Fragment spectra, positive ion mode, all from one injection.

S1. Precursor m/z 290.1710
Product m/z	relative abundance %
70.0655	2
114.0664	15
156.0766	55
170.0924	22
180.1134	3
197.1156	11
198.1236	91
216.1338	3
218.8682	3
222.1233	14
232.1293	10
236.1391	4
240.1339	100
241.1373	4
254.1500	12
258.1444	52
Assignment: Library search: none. No confident formula. Low-mass fragments fit 170.0924 C7H12N3O2+, 156.0766 C6H10N3O2+, 114.0664 C4H8N3O+. Observed at 74 s.

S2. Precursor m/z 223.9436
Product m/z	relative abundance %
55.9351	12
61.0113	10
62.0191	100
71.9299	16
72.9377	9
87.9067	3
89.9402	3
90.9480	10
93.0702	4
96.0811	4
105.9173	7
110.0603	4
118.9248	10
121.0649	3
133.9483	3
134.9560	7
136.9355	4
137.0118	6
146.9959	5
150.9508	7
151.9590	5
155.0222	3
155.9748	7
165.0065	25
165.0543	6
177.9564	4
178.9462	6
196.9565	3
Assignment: Likely inorganic or metal-containing ion. Observed at 74 s.

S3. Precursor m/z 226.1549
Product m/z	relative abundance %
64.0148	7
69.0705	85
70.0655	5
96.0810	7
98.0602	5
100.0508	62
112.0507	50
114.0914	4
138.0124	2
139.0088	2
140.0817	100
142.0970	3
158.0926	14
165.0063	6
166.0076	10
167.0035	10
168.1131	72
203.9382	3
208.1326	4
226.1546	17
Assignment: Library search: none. No confident formula. Low-mass fragments fit 168.1131 C8H14N3O+, 158.0926 C6H12N3O2+, 140.0817 C6H10N3O+, 112.0507 C4H6N3O+, 100.0508 C3H6N3O+, 98.0602 C5H8NO+, 96.0810 C6H10N+, 69.0705 C5H9+. Observed at 74 s.

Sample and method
Source: Euphorbiaceae
Instrument: Q-Exactive Plus
Study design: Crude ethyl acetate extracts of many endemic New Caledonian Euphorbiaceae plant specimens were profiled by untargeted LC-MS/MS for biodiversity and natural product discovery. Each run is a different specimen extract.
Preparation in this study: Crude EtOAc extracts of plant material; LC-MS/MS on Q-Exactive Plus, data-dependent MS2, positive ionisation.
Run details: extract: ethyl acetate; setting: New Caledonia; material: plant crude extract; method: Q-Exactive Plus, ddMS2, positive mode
Study: New Caledonian Euphorbiaceae part2
MassIVE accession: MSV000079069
